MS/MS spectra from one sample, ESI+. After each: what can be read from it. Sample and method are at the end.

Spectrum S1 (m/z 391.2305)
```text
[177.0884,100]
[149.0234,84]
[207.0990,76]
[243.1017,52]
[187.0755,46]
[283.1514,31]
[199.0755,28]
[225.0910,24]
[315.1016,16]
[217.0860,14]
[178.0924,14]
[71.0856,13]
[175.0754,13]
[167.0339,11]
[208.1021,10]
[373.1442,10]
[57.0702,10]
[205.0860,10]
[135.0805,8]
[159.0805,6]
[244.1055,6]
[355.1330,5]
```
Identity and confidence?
Likely Hexa(methoxymethyl)melamine, COCN(COC)c1nc(N(COC)COC)nc(N(COC)COC)n1 (C15H30N6O6, [M+H]+). Likely class: Organonitrogen compounds. Estimated probability 0.82. Eluted at 4.5 min.
Possible structures for C15H30N6O6 [M+H]+ (probability): Hexa(methoxymethyl)melamine, COCN(COC)c1nc(N(COC)COC)nc(N(COC)COC)n1 (0.82); not listed (0.18)
Assigned peaks: 57.0702 C4H9+; 71.0856 C5H11+; 135.0805 C9H11O+; 149.0234 C8H5O3+; 159.0805 C11H11O+; 167.0339 C8H7O4+; 175.0754 C11H11O2+; 177.0884 C7H9N6+; 207.0990 C8H11N6O+

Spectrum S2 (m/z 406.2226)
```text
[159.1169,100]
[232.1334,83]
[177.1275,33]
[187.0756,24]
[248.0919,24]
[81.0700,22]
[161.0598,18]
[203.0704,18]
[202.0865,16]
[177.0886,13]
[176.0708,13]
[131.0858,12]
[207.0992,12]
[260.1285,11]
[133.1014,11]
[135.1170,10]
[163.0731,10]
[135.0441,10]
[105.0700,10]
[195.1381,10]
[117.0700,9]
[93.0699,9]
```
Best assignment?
Tentative composition C22H32NO6+. Estimated probability 0.64. Eluted at 4.4 min.
Assigned peaks: 81.0700 C6H9+; 93.0699 C7H9+; 105.0700 C8H9+; 117.0700 C9H9+; 131.0858 C10H11+; 133.1014 C10H13+; 135.0441 C8H7O2+; 135.1170 C10H15+; 159.1169 C12H15+; 161.0598 C10H9O2+; 176.0708 C10H10NO2+; 177.1275 C12H17O+; 187.0756 C12H11O2+; 195.1381 C12H19O2+; 202.0865 C12H12NO2+; 203.0704 C12H11O3+; 232.1334 C14H18NO2+; 248.0919 C13H14NO4+; 260.1285 C15H18NO3+

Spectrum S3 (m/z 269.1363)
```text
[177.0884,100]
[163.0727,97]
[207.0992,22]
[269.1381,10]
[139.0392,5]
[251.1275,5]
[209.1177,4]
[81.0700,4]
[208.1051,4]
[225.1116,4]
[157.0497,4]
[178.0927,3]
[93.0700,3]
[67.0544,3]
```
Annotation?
Tentative formulas, best first: C12H22NaO5+ (81% of fragment height). Eluted at 4.4 min.

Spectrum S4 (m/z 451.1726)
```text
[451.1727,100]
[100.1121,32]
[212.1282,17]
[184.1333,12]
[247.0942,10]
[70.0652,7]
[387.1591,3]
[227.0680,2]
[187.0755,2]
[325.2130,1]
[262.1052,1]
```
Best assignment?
Fragments with one fitting formula: 100.1121 C6H14N+, 70.0652 C4H8N+. Commonly read as 70.0652 (proline immonium), though other structures fit. Eluted at 4.6 min.

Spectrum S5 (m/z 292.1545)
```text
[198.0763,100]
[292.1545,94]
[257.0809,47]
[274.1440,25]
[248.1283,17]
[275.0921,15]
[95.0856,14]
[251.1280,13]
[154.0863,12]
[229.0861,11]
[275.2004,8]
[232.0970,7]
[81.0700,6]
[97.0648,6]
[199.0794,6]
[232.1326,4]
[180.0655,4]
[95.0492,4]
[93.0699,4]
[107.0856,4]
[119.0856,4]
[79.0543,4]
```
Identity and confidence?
C16H22NO4+; most likely C16H21NO4 as [M+H]+. No structure assigned. Estimated probability 0.77. Eluted at 4.5 min.
Assigned peaks: 81.0700 C6H9+; 93.0699 C7H9+; 95.0492 C6H7O+; 95.0856 C7H11+; 97.0648 C6H9O+; 154.0863 C8H12NO2+; 180.0655 C9H10NO3+; 198.0763 C9H12NO4+; 229.0861 C14H13O3+; 232.0970 C13H14NO3+; 232.1326 C14H18NO2+; 248.1283 C14H18NO3+; 251.1280 C14H19O4+; 274.1440 C16H20NO3+; 292.1545 C16H22NO4+ precursor

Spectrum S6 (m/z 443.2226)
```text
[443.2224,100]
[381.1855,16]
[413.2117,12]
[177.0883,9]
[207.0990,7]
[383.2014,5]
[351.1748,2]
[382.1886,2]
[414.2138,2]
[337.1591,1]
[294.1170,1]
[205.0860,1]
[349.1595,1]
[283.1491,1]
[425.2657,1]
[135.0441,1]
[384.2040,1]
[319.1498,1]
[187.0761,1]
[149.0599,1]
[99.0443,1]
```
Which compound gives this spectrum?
[M+Na]+ of C16H32N6O7; a weak lead is COCOCN(COC)c1nc(N(COC)COC)nc(N(COC)COC)n1 or something close to it. Likely class: Organonitrogen compounds. Estimated probability 0.51. Eluted at 4.5 min.
Possible structures for C16H32N6O7 [M+Na]+ (probability): COCOCN(COC)c1nc(N(COC)COC)nc(N(COC)COC)n1 (0.27); COCN(COC)c1nc(N(COC)COC)nc(N(COC)COCCO)n1 (in silico) (0.12); not listed (0.61)
Assigned peaks: 135.0441 C8H7O2+; 205.0860 C12H13O3+; 283.1491 C9H20N6NaO3+; 294.1170 C10H17N5NaO4+; 337.1591 C12H22N6NaO4+; 351.1748 C13H24N6NaO4+; 381.1855 C14H26N6NaO5+; 383.2014 C14H28N6NaO5+; 413.2117 C15H30N6NaO6+; 443.2224 C16H32N6NaO7+ precursor

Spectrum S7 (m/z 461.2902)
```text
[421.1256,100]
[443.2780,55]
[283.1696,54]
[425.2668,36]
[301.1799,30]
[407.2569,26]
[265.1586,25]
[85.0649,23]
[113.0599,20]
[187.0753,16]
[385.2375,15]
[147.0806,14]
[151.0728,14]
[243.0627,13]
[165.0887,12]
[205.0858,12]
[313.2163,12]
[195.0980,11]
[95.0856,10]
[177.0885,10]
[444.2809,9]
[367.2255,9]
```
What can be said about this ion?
Composition C27H41O6+; not identified further. Estimated probability 0.91. Eluted at 4.5 min.
Assigned peaks: 85.0649 C5H9O+; 95.0856 C7H11+; 113.0599 C6H9O2+; 147.0806 C10H11O+; 187.0753 C12H11O2+; 205.0858 C12H13O3+; 283.1696 C19H23O2+; 301.1799 C19H25O3+; 313.2163 C21H29O2+; 385.2375 C24H33O4+; 407.2569 C27H35O3+; 443.2780 C27H39O5+

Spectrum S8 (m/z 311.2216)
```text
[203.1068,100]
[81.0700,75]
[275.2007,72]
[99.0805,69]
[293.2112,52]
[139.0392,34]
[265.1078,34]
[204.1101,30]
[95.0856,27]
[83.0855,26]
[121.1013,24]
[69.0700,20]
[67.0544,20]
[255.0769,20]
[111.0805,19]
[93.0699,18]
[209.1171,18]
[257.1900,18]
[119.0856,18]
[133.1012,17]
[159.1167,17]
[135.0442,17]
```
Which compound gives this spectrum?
Composition C18H31O4+; not identified further. Estimated probability 1.00. Eluted at 4.4 min.
Assigned peaks: 67.0544 C5H7+; 69.0700 C5H9+; 81.0700 C6H9+; 83.0855 C6H11+; 93.0699 C7H9+; 95.0856 C7H11+; 99.0805 C6H11O+; 111.0805 C7H11O+; 119.0856 C9H11+; 121.1013 C9H13+; 133.1012 C10H13+; 135.0442 C8H7O2+; 139.0392 C7H7O3+; 159.1167 C12H15+; 209.1171 C12H17O3+; 257.1900 C18H25O+; 275.2007 C18H27O2+; 293.2112 C18H29O3+

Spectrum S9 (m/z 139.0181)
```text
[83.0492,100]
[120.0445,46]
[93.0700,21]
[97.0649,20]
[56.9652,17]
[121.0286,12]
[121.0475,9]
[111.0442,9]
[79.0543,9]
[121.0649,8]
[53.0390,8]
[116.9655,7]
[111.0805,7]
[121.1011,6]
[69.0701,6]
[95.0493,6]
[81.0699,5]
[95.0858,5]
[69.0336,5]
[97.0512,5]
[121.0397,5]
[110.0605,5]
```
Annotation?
Probably not a sample metabolite as such: calcium adduct ion, CaC4H7N2O+. A better scan would help confirm this. Estimated probability 0.77. Eluted at 4.4 min.

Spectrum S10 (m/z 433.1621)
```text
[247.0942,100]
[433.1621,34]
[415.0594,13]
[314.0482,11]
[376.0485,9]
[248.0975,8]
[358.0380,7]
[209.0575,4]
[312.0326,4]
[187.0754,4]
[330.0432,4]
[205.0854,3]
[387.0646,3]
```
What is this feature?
Tentative composition C24H26NaO6+. Estimated probability 0.79. Eluted at 4.4 min.
Assigned peaks: 187.0754 C12H11O2+; 209.0575 C12H10NaO2+; 247.0942 C12H16NaO4+; 433.1621 C24H26NaO6+ precursor

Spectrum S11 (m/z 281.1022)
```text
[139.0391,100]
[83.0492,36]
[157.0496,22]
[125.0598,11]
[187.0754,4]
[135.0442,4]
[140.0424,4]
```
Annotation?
C14H17O6+; most likely C14H16O6 as [M+H]+. No structure assigned. Estimated probability 0.86. Eluted at 4.4 min.
Assigned peaks: 83.0492 C5H7O+; 125.0598 C7H9O2+; 139.0391 C7H7O3+; 157.0496 C7H9O4+

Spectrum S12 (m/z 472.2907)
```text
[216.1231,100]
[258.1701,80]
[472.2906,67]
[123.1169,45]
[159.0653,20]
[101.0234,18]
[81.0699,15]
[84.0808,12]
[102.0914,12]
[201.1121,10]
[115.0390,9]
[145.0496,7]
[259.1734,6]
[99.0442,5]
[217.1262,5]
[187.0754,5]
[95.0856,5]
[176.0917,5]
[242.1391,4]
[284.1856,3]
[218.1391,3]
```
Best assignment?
Tentative composition C24H42NO8+. A better scan would help confirm this. Estimated probability 0.78. Eluted at 4.5 min.
Assigned peaks: 81.0699 C6H9+; 84.0808 C5H10N+; 95.0856 C7H11+; 99.0442 C5H7O2+; 101.0234 C4H5O3+; 102.0914 C5H12NO+; 115.0390 C5H7O3+; 123.1169 C9H15+; 145.0496 C6H9O4+; 159.0653 C7H11O4+; 176.0917 C7H14NO4+; 187.0754 C12H11O2+; 201.1121 C10H17O4+; 216.1231 C10H18NO4+; 258.1701 C13H24NO4+; 472.2906 C24H42NO8+ precursor

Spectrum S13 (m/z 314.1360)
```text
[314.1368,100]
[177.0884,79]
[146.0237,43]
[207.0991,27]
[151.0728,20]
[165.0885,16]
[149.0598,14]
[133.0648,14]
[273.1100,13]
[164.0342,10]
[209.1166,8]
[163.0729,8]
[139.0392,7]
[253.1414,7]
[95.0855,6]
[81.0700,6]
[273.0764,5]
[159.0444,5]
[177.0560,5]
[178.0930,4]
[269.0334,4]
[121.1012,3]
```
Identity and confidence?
Fragments with one fitting formula: 139.0392 C7H7O3+, 95.0855 C7H11+, 81.0700 C6H9+. Eluted at 4.5 min.

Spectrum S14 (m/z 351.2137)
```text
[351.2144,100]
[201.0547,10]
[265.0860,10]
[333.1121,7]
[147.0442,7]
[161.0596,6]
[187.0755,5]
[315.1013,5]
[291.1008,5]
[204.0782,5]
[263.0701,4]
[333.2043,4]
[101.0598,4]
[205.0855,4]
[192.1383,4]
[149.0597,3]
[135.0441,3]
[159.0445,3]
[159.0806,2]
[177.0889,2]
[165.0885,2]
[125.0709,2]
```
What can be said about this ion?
Tentative composition C18H32NaO5+. A better scan would help confirm this. Eluted at 4.5 min.

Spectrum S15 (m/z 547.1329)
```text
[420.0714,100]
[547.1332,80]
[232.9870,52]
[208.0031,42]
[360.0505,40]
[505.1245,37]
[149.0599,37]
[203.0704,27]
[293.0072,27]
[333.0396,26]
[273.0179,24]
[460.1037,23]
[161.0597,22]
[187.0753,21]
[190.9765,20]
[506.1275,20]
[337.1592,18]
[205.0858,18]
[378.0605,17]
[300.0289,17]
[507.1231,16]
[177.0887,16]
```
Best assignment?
Not annotated. Eluted at 4.6 min.

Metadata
Species: Alternaria
Instrument: Q Exactive
Study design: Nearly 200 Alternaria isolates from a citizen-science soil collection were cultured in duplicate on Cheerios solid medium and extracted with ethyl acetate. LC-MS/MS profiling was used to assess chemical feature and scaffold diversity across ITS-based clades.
Material: fungal culture extract
Extract: ethyl acetate
Method: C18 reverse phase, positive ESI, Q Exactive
Time: 3 weeks
Title: Chemical and Genetic Fungal Diversity
